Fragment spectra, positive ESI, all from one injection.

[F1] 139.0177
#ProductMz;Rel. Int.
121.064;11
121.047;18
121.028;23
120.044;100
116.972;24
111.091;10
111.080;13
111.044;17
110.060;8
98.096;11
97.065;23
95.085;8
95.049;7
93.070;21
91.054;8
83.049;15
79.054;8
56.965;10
No confident match or formula. Observed at 445 s.

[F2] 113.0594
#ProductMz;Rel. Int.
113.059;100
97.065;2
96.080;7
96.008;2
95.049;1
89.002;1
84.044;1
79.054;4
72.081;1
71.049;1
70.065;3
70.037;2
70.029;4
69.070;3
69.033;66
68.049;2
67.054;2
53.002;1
Tentatively (Hydroxyethyl)methacrylate, C=C(C)C(=O)OCCO (C6H10O3, [M+H-H2O]+). Observed at 446 s.
Structure candidates for C6H10O3 [M+H-H2O]+, most likely first: (Hydroxyethyl)methacrylate, C=C(C)C(=O)OCCO (0.67); not listed (0.33)
Fragment ions: 69.033 C4H5O+ (C2H4O lost); 113.059 C6H9O2+ precursor

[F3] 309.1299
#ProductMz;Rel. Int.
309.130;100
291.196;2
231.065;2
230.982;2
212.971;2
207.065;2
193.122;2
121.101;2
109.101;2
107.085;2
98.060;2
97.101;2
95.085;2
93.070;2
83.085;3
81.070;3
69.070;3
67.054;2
Ion C14H22NaO6+, likely [M+Na]+ of C14H22O6; structure open. Observed at 446 s.
Fragment ions: 67.054 C5H7+; 69.070 C5H9+; 81.070 C6H9+; 83.085 C6H11+; 93.070 C7H9+; 95.085 C7H11+; 97.101 C7H13+; 107.085 C8H11+; 109.101 C8H13+; 193.122 C12H17O2+; 207.065 C11H11O4+; 309.130 C14H22NaO6+ precursor

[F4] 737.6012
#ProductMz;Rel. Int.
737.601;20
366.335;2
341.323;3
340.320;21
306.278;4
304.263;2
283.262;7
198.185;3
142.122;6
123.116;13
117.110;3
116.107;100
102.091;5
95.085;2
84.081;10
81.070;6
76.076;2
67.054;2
Candidate ion formulas, none certain: C43H81N2O7+ 0.71. Assuming C43H81N2O7+: fragment formulas: 340.320 C21H42NO2+, 283.262 C18H35O2+, 142.122 C8H16NO+, 123.116 C9H15+, 116.107 C6H14NO+, 102.091 C5H12NO+, 84.081 C5H10N+, 81.070 C6H9+. Observed at 448 s.

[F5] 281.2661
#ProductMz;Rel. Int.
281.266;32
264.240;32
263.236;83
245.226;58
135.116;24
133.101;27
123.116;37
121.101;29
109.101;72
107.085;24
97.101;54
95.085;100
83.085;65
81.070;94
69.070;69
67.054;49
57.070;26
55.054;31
A weak lead: FA 18:2 amide, C18H33NO, [M+H]+. The selected precursor is its M+1 isotope peak. Observed at 448 s.

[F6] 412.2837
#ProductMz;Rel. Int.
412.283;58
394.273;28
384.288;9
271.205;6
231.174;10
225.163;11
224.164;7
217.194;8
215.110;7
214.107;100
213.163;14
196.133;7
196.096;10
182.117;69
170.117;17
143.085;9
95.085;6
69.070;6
Composition C26H38NO3+; not identified further. Observed at 449 s.
Fragment ions: 69.070 C5H9+; 95.085 C7H11+; 143.085 C11H11+; 170.117 C9H16NO2+; 182.117 C10H16NO2+; 196.096 C10H14NO3+; 196.133 C11H18NO2+; 213.163 C16H21+; 217.194 C16H25+; 224.164 C13H22NO2+; 225.163 C17H21+; 231.174 C16H23O+; 271.205 C19H27O+; 384.288 C25H38NO2+ (CO lost); 394.273 C26H36NO2+ (H2O lost); 412.283 C26H38NO3+ precursor

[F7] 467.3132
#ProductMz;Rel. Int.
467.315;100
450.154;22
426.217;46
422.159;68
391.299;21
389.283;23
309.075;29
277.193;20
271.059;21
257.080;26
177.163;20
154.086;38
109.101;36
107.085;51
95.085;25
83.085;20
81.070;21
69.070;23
Best ion formula, uncertain: C28H44NaO4+. Another ion of the same compound would help confirm this. Observed at 449 s.
Fragment ions: 69.070 C5H9+; 81.070 C6H9+; 83.085 C6H11+; 95.085 C7H11+; 107.085 C8H11+; 109.101 C8H13+; 177.163 C13H21+; 389.283 C28H37O+ (H7NaO3 lost); 391.299 C28H39O+ (H5NaO3 lost); 467.315 C28H44NaO4+ precursor

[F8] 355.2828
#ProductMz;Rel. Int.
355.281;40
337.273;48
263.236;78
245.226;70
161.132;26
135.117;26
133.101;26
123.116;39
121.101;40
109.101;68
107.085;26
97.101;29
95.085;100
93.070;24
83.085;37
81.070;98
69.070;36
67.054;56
Ion C21H39O4+, likely [M+H]+ of C21H38O4; structure open. Observed at 449 s.
Fragment ions: 67.054 C5H7+; 69.070 C5H9+; 81.070 C6H9+; 83.085 C6H11+; 93.070 C7H9+; 95.085 C7H11+; 97.101 C7H13+; 107.085 C8H11+; 109.101 C8H13+; 123.116 C9H15+; 133.101 C10H13+; 135.117 C10H15+; 161.132 C12H17+; 245.226 C18H29+; 263.236 C18H31O+ (C3H8O3 lost); 337.273 C21H37O3+ (H2O lost); 355.281 C21H39O4+ precursor

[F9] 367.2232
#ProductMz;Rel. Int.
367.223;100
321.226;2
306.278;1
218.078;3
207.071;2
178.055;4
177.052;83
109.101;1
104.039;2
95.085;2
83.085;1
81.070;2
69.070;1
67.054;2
Best ion formula, uncertain: C22H32NaO3+. Observed at 450 s.
Structure candidates for C22H32O3 [M+Na]+, most likely first: Tricycloalternarene 4a, COC1CCC(=O)C2=C1OC1(C)CC=C(C(C)CCC=C(C)C)C1C2 (0.19); Tricycloalternarene 4b, COC1CCC2=C(CC3C(C(C)CCC=C(C)C)=CCC3(C)O2)C1=O (0.16); not listed (0.65)
Fragment ions: 177.052 C8H10NaO3+; 367.223 C22H32NaO3+ precursor

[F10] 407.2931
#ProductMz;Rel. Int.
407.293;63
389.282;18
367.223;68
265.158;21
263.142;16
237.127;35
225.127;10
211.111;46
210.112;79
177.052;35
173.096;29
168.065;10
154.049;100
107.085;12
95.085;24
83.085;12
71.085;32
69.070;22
Best ion formula, uncertain: C28H39O2+. Another ion of the same compound would help confirm this. Observed at 450 s.

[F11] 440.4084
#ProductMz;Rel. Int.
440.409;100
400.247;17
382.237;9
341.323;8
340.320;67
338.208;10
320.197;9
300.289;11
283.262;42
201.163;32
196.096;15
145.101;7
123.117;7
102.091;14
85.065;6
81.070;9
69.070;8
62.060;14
Best ion formula, uncertain: C27H54NO3+. Observed at 451 s.
Structure candidates for C27H53NO3 [M+H]+, most likely first: CCCCCCCCCCCCCCCC(=O)OCCN1C(C)(C)CC(O)CC1(C)C (in silico) (0.14); not listed (0.86)
Fragment ions: 62.060 C2H8NO+; 69.070 C5H9+; 81.070 C6H9+; 85.065 C5H9O+; 102.091 C5H12NO+; 123.117 C9H15+; 145.101 C11H13+; 201.163 C15H21+; 283.262 C18H35O2+; 300.289 C18H38NO2+; 340.320 C21H42NO2+; 440.409 C27H54NO3+ precursor

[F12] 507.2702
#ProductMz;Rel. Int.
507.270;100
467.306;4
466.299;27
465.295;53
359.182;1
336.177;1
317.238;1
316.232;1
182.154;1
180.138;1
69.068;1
Composition C29H40NaO6+; not identified further. Another ion of the same compound would help confirm this. Observed at 454 s.

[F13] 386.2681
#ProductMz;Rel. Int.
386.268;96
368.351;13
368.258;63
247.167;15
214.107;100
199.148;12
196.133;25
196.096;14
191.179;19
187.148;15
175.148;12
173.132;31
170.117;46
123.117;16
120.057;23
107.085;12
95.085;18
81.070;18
Ion C24H36NO3+, likely [M+H]+ of C24H35NO3; structure open. Observed at 455 s.
Fragment ions: 81.070 C6H9+; 95.085 C7H11+; 107.085 C8H11+; 120.057 C8H8O+•; 123.117 C9H15+; 170.117 C9H16NO2+; 173.132 C13H17+; 175.148 C13H19+; 187.148 C14H19+; 191.179 C14H23+; 196.096 C10H14NO3+; 196.133 C11H18NO2+; 199.148 C15H19+; 368.258 C24H34NO2+ (H2O lost); 386.268 C24H36NO3+ precursor

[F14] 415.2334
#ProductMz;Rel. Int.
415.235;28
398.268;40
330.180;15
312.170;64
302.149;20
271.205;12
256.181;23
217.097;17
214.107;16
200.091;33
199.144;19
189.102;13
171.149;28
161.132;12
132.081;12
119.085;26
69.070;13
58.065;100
[M+H]+ of C22H30N4O4; a weak lead is Tentoxin, CC(C)CC1NC(=O)C(C)N(C)C(=O)CNC(=O)C(=Cc2ccccc2)N(C)C1=O or something close to it. Observed at 455 s.
Structure candidates for C22H30N4O4 [M+H]+, most likely first: Tentoxin, CC(C)CC1NC(=O)C(C)N(C)C(=O)CNC(=O)C(=Cc2ccccc2)N(C)C1=O (0.69); CC(C)CC1NC(=O)C(=Cc2ccccc2)N(C)C(=O)CNC(=O)C(C)N(C)C1=O (0.03); not listed (0.28)
Fragment ions: 58.065 C3H8N+; 69.070 C5H9+; 119.085 C9H11+; 132.081 C9H10N+; 161.132 C12H17+; 171.149 C9H19N2O+; 189.102 C11H13N2O+; 199.144 C10H19N2O2+; 200.091 C9H14NO4+; 214.107 C10H16NO4+; 217.097 C12H13N2O2+; 256.181 C16H22N3+; 271.205 C19H27O+; 302.149 C16H20N3O3+; 312.170 C18H22N3O2+; 330.180 C18H24N3O3+ (C4H7NO lost); 415.235 C22H31N4O4+ precursor

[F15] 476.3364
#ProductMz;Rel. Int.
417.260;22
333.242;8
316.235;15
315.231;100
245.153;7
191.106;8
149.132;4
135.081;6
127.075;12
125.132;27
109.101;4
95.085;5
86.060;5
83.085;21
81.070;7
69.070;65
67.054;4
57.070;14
[M+NH4]+ of C28H42O5; a weak lead is Chaxine B, CC(C)C(C)C=CC(C)C1CCC2C(=CC(=O)OC3(C)CCC(O)CC3=O)C(=O)CCC21C or something close to it. Observed at 456 s.
Structure candidates for C28H42O5 [M+NH4]+, most likely first: Chaxine B, CC(C)C(C)C=CC(C)C1CCC2C(=CC(=O)OC3(C)CCC(O)CC3=O)C(=O)CCC21C (0.33); CC(C)C(C)C=CC(C)C1CCC2C(=CC(=O)OC3CCC(C)(O)C(=O)C3)C(=O)CCC21C (0.14); not listed (0.53)
Fragment ions: 57.070 C4H9+; 69.070 C5H9+; 81.070 C6H9+; 83.085 C6H11+; 95.085 C7H11+; 125.132 C9H17+; 127.075 C7H11O2+; 135.081 C9H11O+; 191.106 C12H15O2+; 245.153 C16H21O2+; 315.231 C21H31O2+; 333.242 C21H33O3+

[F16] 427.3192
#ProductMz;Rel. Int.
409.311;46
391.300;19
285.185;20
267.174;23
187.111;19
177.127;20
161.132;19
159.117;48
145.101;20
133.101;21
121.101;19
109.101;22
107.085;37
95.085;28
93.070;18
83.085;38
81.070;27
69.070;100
Ion C28H43O3+, likely [M+H]+ of C28H42O3; structure open. Likely class: Steroids and steroid derivatives. Observed at 456 s.
Structure candidates for C28H42O3 [M+H]+, most likely first: 5,8-Epidioxyergosta-6,9(11),22-trien-3-ol, CC(C)C(C)C=CC(C)C1CCC2C34C=CC5(CC(O)CCC5(C)C3=CCC12C)OO4 (0.07); CC(C)C(C)C=CC(C)C1CCC2C3C(=O)C4OC45CC(O)CCC5(C)C3=CCC12C (0.06); not listed (0.87)
Fragment ions: 69.070 C5H9+; 81.070 C6H9+; 83.085 C6H11+; 93.070 C7H9+; 95.085 C7H11+; 107.085 C8H11+; 109.101 C8H13+; 133.101 C10H13+; 145.101 C11H13+; 159.117 C12H15+; 161.132 C12H17+; 177.127 C12H17O+; 187.111 C13H15O+; 267.174 C19H23O+; 285.185 C19H25O2+

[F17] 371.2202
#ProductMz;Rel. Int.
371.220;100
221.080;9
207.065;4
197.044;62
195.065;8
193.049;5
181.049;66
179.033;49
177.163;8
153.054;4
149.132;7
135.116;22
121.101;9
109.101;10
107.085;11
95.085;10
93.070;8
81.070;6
By mass alone: 153.054 C8H9O3+, 149.132 C11H17+, 135.116 C10H15+, 109.101 C8H13+, 107.085 C8H11+, 95.085 C7H11+, 93.070 C7H9+, 81.070 C6H9+. Observed at 458 s.

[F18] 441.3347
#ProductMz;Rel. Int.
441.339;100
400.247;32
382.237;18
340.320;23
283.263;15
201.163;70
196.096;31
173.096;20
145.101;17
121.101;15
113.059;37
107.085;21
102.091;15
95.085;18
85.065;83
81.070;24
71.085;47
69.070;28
By mass alone: 145.101 C11H13+, 113.059 C6H9O2+, 107.085 C8H11+, 102.091 C5H12NO+, 95.085 C7H11+, 85.065 C5H9O+, 81.070 C6H9+, 71.085 C5H11+, 69.070 C5H9+. Observed at 459 s.

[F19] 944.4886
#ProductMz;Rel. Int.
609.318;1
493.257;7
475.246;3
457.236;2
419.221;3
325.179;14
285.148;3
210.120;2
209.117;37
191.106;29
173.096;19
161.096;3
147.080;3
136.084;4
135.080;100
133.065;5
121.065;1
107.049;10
Ion C57H70NO11+, likely [M+NH4]+ of C57H66O11; structure open. Observed at 460 s.
Structure candidates for C57H66O11 [M+NH4]+, most likely first: CC(C)(c1ccc(OCC(O)CO)cc1)c1ccc(OCC(O)COc2ccc(C(C)(C)c3ccc(OCC(O)COc4ccc(C(C)(C)c5ccc(OCC6CO6)cc5)cc4)cc3)cc2)cc1 (in silico) (0.16); not listed (0.84)
Fragment ions: 107.049 C7H7O+; 133.065 C9H9O+; 135.080 C9H11O+; 173.096 C12H13O+; 191.106 C12H15O2+; 209.117 C12H17O3+; 325.179 C21H25O3+; 493.257 C30H37O6+

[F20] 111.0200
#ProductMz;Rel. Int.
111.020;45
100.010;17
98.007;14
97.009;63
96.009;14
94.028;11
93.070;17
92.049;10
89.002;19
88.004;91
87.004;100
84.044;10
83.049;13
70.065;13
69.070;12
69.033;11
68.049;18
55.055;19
No confident match or formula. Observed at 461 s.

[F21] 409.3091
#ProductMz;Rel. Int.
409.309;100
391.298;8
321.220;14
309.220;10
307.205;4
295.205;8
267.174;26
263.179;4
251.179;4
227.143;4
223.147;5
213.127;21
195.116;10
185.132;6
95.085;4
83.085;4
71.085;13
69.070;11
Best ion formula, uncertain: C28H41O2+. A better scan would help confirm this. Observed at 461 s.
Fragment ions: 69.070 C5H9+; 71.085 C5H11+; 83.085 C6H11+; 95.085 C7H11+; 185.132 C14H17+; 195.116 C15H15+; 213.127 C15H17O+; 223.147 C17H19+; 227.143 C16H19O+; 251.179 C19H23+; 263.179 C20H23+; 267.174 C19H23O+; 295.205 C21H27O+; 307.205 C22H27O+; 309.220 C22H29O+; 321.220 C23H29O+ (C5H12O lost); 391.298 C28H39O+ (H2O lost); 409.309 C28H41O2+ precursor

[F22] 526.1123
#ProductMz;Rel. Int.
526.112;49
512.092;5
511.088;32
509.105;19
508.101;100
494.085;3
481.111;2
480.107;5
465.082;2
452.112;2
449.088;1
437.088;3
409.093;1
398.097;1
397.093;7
Ion C29H20NO9+, likely [M+H]+ of C29H19NO9; structure open. Observed at 463 s.
Fragment ions: 480.107 C28H18NO7+ (CH2O2 lost); 508.101 C29H18NO8+ (H2O lost); 511.088 C28H17NO9+•; 526.112 C29H20NO9+ precursor

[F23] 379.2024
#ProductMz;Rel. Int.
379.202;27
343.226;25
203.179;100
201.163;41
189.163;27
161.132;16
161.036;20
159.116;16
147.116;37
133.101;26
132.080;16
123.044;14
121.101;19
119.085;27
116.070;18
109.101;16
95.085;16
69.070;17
Precursor loses HCl to 343.226. By mass alone: 161.132 C12H17+, 159.116 C12H15+, 147.116 C11H15+, 133.101 C10H13+, 132.080 C9H10N+, 123.044 C7H7O2+, 119.085 C9H11+, 116.070 C5H10NO2+, 109.101 C8H13+, 95.085 C7H11+, 69.070 C5H9+. Observed at 464 s.

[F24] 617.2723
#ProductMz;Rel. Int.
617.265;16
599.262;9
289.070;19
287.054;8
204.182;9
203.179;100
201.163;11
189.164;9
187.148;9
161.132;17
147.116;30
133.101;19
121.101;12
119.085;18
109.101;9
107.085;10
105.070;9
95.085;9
Candidate ion formulas, none certain: C36H41O9+ 0.85. Top candidate: [M+H]+ of C36H40O9. Assuming C36H41O9+: assigned ions: 599.262 C36H39O8+, 289.070 C15H13O6+, 287.054 C15H11O6+, 203.179 C15H23+, 201.163 C15H21+, 189.164 C14H21+, 187.148 C14H19+, 161.132 C12H17+, 147.116 C11H15+, 133.101 C10H13+, 119.085 C9H11+, 109.101 C8H13+, 107.085 C8H11+, 105.070 C8H9+, 95.085 C7H11+. Observed at 467 s.

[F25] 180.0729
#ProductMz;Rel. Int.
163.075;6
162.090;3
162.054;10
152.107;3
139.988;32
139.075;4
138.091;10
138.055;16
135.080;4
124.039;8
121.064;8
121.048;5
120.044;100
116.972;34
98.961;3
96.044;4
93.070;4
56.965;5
No confident match or formula. Observed at 470 s.

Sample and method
Species: Alternaria
Mass spectrometer: Q Exactive
Method: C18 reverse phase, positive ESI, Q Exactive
Time: 3 weeks
Material: fungal culture extract
Extract: ethyl acetate
Title: Chemical and Genetic Fungal Diversity
Tags: LCMS, ALTERNARIA
